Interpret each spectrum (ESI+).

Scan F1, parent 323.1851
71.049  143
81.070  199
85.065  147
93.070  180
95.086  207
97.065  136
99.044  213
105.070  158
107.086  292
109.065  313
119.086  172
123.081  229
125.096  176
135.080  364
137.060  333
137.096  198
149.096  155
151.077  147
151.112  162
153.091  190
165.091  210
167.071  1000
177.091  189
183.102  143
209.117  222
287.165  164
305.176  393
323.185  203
Losses from the precursor: H2O to 305.176, 2 H2O to 287.165. Ion formula C18H27O5+; adduct and structure open. A better scan would help confirm this. RT = 3.7 min

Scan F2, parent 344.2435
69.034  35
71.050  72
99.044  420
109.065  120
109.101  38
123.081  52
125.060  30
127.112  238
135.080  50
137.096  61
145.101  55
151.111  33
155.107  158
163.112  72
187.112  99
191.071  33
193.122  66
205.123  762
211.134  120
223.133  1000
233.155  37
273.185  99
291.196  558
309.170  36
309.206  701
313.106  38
Losses from the precursor: H2O + NH3 to 309.206. Likely formula C18H30O5 ([M+NH4]+, ion C18H34NO5+). RT = 3.7 min

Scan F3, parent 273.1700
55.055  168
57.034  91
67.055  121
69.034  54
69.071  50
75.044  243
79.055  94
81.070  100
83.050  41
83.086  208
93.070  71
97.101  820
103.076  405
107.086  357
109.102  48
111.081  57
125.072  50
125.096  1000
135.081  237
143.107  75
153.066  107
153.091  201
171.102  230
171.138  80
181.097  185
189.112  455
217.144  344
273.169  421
Likely formula C14H24O5 ([M+H]+, ion C14H25O5+). RT = 3.7 min

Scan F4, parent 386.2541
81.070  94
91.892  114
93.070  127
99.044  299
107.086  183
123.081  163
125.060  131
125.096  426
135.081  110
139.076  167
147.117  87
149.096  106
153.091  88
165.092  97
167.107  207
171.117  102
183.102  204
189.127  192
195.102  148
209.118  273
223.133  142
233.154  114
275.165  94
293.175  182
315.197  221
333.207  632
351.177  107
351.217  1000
Losses from the precursor: H2O + NH3 to 351.217. Tentative composition C20H36NO6+. RT = 3.7 min

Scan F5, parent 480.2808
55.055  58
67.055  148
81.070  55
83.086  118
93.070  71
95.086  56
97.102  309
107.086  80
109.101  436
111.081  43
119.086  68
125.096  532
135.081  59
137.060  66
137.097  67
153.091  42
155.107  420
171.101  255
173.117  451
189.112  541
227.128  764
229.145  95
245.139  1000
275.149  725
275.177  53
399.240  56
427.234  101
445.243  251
Losses from the precursor: H2O + NH3 to 445.243. Main product ions: 275.149 C13H23O6+, 245.139 C12H21O5+, 227.128 C12H19O4+. Tentative composition C22H42NO10+. RT = 3.8 min

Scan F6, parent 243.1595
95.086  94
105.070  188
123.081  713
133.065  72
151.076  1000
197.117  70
Assigned ions: 133.065 C9H9O+, 123.081 C8H11O+, 105.070 C8H9+, 95.086 C7H11+. Likely formula C13H22O4 ([M+H]+, ion C13H23O4+). Much of the strong signal is not assigned to this ion. RT = 3.8 min

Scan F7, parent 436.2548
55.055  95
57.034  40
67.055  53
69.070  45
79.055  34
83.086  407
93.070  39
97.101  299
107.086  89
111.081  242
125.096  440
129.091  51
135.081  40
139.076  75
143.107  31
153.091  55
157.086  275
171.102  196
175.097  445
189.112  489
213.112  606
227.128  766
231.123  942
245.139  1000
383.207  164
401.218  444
Losses from the precursor: H2O + NH3 to 401.218. Tentative composition C20H38NO9+. RT = 3.8 min

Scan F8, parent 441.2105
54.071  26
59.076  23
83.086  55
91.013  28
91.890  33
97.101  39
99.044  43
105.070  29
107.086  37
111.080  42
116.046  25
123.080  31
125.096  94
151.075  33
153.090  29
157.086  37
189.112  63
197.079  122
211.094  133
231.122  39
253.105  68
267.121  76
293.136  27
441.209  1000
Tentative composition C20H34NaO9+. RT = 3.8 min

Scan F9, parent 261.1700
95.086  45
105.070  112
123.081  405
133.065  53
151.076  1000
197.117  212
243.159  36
Likely formula C13H24O5 ([M+H]+, ion C13H25O5+). Much of the strong signal is not assigned to this ion. RT = 3.8 min

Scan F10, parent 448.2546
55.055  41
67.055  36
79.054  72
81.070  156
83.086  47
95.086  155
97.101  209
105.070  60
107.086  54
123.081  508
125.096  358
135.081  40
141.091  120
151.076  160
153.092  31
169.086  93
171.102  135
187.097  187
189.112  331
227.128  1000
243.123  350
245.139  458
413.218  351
Losses from the precursor: H2O + NH3 to 413.218. Fragments: 245.139 C12H21O5+, 227.128 C12H19O4+, 123.081 C8H11O+. Tentative composition C21H38NO9+. RT = 3.8 min

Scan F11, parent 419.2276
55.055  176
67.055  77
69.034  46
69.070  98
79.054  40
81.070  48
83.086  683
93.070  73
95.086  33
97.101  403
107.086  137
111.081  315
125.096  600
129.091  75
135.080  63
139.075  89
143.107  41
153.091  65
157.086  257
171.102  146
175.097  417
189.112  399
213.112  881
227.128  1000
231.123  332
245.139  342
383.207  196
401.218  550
Losses from the precursor: H2O to 401.218, 2 H2O to 383.207. Tentative composition C20H35O9+. RT = 3.8 min

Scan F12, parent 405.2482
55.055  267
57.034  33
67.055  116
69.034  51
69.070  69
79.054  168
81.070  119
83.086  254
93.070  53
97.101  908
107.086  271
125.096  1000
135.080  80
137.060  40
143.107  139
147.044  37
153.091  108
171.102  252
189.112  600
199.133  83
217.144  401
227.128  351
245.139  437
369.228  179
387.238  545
Losses from the precursor: H2O to 387.238, 2 H2O to 369.228. Fragment formulas: 189.112 C9H17O4+, 125.096 C8H13O+, 97.101 C7H13+. Tentative composition C20H37O8+. RT = 3.8 min

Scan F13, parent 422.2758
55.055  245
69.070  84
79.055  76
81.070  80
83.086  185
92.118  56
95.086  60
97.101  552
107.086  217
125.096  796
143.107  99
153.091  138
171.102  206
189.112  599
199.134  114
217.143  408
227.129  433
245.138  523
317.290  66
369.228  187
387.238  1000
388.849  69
Losses from the precursor: H2O + NH3 to 387.238. Tentative composition C20H40NO8+. RT = 3.9 min

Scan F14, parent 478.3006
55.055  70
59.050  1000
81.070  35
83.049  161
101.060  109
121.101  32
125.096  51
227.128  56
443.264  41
Tentative composition C23H44NO9+. RT = 3.9 min

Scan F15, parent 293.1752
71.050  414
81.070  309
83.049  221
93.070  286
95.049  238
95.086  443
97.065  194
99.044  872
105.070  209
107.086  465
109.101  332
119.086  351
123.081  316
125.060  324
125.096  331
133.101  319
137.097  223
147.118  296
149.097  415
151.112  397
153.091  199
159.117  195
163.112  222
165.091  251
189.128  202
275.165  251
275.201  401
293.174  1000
Losses from the precursor: H2O to 275.165, C6H10O4 to 147.118. Ion formula C17H25O4+; adduct and structure open. A better scan would help confirm this. RT = 3.9 min

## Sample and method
Sample origin: Homo sapiens
Mass spectrometer: Q Exactive
Study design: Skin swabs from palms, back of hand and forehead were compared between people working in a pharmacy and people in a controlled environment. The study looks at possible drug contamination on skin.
Material: skin swab
Dataset: Pharm vs Control Skin study
